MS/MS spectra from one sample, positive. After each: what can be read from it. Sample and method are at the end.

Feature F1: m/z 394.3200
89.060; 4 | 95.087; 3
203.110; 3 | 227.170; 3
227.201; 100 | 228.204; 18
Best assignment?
C20H44NO6+; most likely C20H40O6 as [M+NH4]+. No structure assigned. Much of the strong signal is not assigned to this ion. Observed at 6.5 min.

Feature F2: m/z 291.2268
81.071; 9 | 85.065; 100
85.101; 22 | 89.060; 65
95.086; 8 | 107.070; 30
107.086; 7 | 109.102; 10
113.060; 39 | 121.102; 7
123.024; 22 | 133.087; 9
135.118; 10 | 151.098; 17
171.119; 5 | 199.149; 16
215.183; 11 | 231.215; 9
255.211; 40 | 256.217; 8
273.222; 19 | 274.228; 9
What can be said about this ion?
Low-mass fragments fit 107.070 C4H11O3+, 89.060 C4H9O2+, 85.101 C6H13+. Observed at 6.7 min.

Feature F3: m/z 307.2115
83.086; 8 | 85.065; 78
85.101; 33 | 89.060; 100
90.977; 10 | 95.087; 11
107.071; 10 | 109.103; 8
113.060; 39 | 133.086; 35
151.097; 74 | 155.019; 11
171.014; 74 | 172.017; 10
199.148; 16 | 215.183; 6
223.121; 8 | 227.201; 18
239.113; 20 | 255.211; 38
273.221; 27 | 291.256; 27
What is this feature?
Low-mass fragments fit 95.087 C7H11+, 89.060 C4H9O2+, 85.101 C6H13+. Observed at 6.7 min.

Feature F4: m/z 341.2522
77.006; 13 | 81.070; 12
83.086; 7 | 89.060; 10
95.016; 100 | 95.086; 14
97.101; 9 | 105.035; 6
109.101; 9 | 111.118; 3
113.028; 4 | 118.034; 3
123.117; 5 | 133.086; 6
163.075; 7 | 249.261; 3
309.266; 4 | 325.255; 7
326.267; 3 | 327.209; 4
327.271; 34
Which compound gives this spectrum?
Low-mass fragments fit 97.101 C7H13+, 89.060 C4H9O2+, 83.086 C6H11+. Observed at 6.6 min.

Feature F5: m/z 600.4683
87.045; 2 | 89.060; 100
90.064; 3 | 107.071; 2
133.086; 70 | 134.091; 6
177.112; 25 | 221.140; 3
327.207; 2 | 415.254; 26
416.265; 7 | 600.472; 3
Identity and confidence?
Main product ions: 133.086 C6H13O3+, 89.060 C4H9O2+. Likely Polidocanol, CCCCCCCCCCCCOCCOCCOCCOCCOCCOCCOCCOCCOCCO or a close isomer (C30H62O10, [M+NH4]+). Confidence 0.85. Observed at 6.6 min.
Possible structures for C30H62O10 [M+NH4]+ (probability): Polidocanol, CCCCCCCCCCCCOCCOCCOCCOCCOCCOCCOCCOCCOCCO: 85%; other: 15%

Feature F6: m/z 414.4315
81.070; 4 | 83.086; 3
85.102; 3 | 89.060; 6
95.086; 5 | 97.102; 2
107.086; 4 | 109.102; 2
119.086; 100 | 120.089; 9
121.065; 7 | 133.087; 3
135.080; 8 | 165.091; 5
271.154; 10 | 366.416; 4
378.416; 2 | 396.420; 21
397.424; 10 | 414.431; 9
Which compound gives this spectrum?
Main product ions: 396.420 C26H54NO+, 95.086 C7H11+, 81.070 C6H9+. C26H56NO2+; most likely C26H55NO2 as [M+H]+. No structure assigned. Observed at 6.6 min.

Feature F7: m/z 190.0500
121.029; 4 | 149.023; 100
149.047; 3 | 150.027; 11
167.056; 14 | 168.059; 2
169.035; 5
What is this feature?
Peaks explained: 149.023 C8H5O3+, 121.029 C7H5O2+. Tentative composition C10H8NO3+. Confidence 0.66. Observed at 6.5 min.

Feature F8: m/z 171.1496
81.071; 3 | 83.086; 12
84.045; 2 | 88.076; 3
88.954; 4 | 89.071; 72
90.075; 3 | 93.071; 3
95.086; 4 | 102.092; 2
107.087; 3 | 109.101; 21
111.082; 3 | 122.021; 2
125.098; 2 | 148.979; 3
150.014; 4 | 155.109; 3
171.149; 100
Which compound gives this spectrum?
Assigned ions: 109.101 C8H13+, 89.071 C3H9N2O+, 83.086 C6H11+. C9H19N2O+; most likely C9H18N2O as [M+H]+. No structure assigned. Confidence 0.86. Observed at 6.8 min.
Possible structures for C9H18N2O [M+H]+ (probability): 3-Cyclohexyl-1,1-dimethylurea, CN(C)C(=O)NC1CCCCC1: 12%; 1-Cyclohexyl-3-ethylurea, CCNC(=O)NC1CCCCC1: 5%; other: 83%

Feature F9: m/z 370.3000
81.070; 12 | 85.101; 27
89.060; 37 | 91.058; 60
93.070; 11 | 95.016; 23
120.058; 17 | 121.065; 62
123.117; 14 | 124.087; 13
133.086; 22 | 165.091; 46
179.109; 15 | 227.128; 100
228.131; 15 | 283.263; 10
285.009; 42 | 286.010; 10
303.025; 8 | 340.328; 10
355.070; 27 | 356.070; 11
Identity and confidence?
C21H40NO4+; most likely C21H36O4 as [M+NH4]+. No structure assigned. A better scan would help confirm this. Confidence 0.76. Observed at 6.6 min.
Possible structures for C21H36O4 [M+NH4]+ (probability): CCCCCCC(C)(C)c1ccc(OCCOCCOCCO)cc1: 21%; other: 79%

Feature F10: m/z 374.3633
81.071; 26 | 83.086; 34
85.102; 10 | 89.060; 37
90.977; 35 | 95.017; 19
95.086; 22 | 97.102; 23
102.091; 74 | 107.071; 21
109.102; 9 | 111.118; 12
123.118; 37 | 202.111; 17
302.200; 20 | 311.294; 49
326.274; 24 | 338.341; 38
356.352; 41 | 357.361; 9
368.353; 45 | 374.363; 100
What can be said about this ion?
Tentative composition C22H48NO3+. Confidence 0.59. Observed at 6.7 min.

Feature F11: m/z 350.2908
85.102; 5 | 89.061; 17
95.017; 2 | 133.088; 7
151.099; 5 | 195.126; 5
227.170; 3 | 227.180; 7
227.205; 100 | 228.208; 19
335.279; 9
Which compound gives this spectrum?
C18H40NO5+; most likely C18H36O5 as [M+NH4]+. No structure assigned. Much of the strong signal is not assigned to this ion. Observed at 6.7 min.

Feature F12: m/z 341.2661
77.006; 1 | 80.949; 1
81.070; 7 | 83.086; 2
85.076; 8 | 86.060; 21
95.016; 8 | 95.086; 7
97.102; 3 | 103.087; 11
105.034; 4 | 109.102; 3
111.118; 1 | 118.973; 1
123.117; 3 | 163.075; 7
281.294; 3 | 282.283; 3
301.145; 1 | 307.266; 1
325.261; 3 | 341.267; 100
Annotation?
Composition C18H38NaO4+; not identified further. This ion alone may not settle the call. Observed at 6.8 min.

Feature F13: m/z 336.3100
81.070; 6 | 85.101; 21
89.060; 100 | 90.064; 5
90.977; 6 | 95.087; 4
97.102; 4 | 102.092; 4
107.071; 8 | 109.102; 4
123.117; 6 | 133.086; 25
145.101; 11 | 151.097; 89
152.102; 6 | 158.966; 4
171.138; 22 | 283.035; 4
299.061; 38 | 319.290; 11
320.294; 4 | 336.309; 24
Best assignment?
Main product ions: 171.138 C10H19O2+, 151.097 C6H15O4+, 123.117 C9H15+, 107.071 C4H11O3+, 85.101 C6H13+, 81.070 C6H9+. Tentatively Triethylene Glycol Monododecyl Ether, CCCCCCCCCCCCOCCOCCOCCO or a related isomer (C18H38O4, [M+NH4]+). Confidence 0.68. Observed at 6.8 min.
Possible structures for C18H38O4 [M+NH4]+ (probability): Triethylene Glycol Monododecyl Ether, CCCCCCCCCCCCOCCOCCOCCO: 68%; other: 32%

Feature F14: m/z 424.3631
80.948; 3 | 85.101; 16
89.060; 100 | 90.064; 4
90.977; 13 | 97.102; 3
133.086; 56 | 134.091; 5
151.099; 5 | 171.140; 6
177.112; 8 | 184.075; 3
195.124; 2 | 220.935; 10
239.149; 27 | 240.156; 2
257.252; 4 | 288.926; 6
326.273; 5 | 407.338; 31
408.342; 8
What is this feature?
Peaks explained: 407.338 C22H47O6+, 239.149 C10H23O6+, 85.101 C6H13+. Tentatively Laureth-5, CCCCCCCCCCCCOCCOCCOCCOCCOCCO or a related isomer (C22H46O6, [M+NH4]+). Likely class: Organooxygen compounds. Confidence 0.62. Observed at 6.8 min.
Possible structures for C22H46O6 [M+NH4]+ (probability): Laureth-5, CCCCCCCCCCCCOCCOCCOCCOCCOCCO: 62%; other: 38%

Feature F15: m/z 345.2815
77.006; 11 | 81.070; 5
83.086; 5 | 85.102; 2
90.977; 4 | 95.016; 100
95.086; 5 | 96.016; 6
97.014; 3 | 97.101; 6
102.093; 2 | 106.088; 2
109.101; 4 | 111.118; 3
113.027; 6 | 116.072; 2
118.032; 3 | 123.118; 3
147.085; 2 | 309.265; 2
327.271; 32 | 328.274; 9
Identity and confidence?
Formula candidates: C20H41O2S+ 0.52. The first would be C20H40O2S as [M+H]+. Assuming C20H41O2S+: fragment formulas: 327.271 C20H39OS+, 97.101 C7H13+, 95.086 C7H11+, 95.016 C2H7O2S+, 81.070 C6H9+, 77.006 C2H5OS+. Neutral losses: H2O to 327.271. Observed at 6.7 min.

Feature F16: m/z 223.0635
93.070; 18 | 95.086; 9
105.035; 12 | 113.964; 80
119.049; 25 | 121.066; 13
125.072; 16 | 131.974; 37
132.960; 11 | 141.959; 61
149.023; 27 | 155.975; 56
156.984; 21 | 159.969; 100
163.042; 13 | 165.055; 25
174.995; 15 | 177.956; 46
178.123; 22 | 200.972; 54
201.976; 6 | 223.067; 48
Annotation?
Neutral losses: C2H4O2 to 163.042. Low-mass fragments fit 95.086 C7H11+. Observed at 6.7 min.

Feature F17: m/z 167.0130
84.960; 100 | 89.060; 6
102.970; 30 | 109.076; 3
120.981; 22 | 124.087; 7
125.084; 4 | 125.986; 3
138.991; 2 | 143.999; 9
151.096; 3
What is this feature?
Reads as inorganic or metal-containing ion. Confidence 0.80. Observed at 6.7 min.

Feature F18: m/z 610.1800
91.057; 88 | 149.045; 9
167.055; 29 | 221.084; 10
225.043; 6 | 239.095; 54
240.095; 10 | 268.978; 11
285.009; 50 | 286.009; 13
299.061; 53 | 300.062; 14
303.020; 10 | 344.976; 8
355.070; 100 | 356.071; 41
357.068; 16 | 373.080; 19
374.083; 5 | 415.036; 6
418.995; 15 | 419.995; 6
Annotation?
Reads as siloxane background ion. Confidence 0.95. Observed at 6.8 min.

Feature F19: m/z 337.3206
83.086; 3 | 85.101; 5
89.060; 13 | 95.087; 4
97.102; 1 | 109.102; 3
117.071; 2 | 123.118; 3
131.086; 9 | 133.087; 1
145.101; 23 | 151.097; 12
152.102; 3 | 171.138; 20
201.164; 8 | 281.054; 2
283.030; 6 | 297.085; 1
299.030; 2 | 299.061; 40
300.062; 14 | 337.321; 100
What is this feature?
Low-mass fragments fit 95.087 C7H11+, 89.060 C4H9O2+, 85.101 C6H13+. Observed at 6.8 min.

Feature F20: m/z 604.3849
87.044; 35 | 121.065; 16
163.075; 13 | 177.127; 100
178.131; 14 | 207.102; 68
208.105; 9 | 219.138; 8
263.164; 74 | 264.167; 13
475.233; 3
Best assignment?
Assigned ions: 263.164 C16H23O3+, 207.102 C12H15O3+, 177.127 C12H17O+, 87.044 C4H7O2+. Likely Cc1cc(CCC(=O)OCCOCCOCCOC(=O)CCc2cc(C)c(O)c(C(C)(C)C)c2)cc(C(C)(C)C)c1O (C34H50O8, [M+NH4]+). Likely class: Benzene and substituted derivatives. Confidence 0.85. Observed at 6.8 min.
Possible structures for C34H50O8 [M+NH4]+ (probability): Cc1cc(CCC(=O)OCCOCCOCCOC(=O)CCc2cc(C)c(O)c(C(C)(C)C)c2)cc(C(C)(C)C)c1O: 85%; other: 15%

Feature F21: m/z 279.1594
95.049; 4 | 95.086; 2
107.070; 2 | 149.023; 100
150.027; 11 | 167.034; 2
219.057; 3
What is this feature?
C16H23O4+; most likely C16H22O4 as [M+H]+. No structure assigned. Confidence 0.97. Observed at 6.6 min.
Possible structures for C16H22O4 [M+H]+ (probability): Dibutyl phthalate, CCCCOC(=O)c1ccccc1C(=O)OCCCC: 30%; Diisobutyl phthalate, CC(C)COC(=O)c1ccccc1C(=O)OCC(C)C: 8%; other: 62%

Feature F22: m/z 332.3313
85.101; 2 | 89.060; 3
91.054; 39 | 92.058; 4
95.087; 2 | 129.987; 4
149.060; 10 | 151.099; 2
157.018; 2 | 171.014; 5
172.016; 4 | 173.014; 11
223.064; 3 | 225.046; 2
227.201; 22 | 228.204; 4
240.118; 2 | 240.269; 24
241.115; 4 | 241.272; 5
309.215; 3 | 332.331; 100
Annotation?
Main product ions: 240.269 C16H34N+, 91.054 C7H7+, 85.101 C6H13+. Tentatively Benzyl-dimethyl-tetradecylammonium, CCCCCCCCCCCCCC[N+](C)(C)Cc1ccccc1 or a related isomer (C23H42N, [M]+). Confidence 0.58. Observed at 6.8 min.
Possible structures (probability): Benzyl-dimethyl-tetradecylammonium, CCCCCCCCCCCCCC[N+](C)(C)Cc1ccccc1 as [M]+: 58%; Piptamine(antibiotic), CCCCCCCCCCCCCCCN(C)Cc1ccccc1 as [M+H]+: 8%; N-benzylhexadecan-1-amine, CCCCCCCCCCCCCCCCNCc1ccccc1 as [M+H]+: 7%; other: 27%

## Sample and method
Instrument: Q Exactive
Study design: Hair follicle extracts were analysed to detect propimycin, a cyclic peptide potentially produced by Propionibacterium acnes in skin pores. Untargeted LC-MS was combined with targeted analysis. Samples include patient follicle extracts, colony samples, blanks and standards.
Run type: blank
Study: hair follicles propimycin detection
Repository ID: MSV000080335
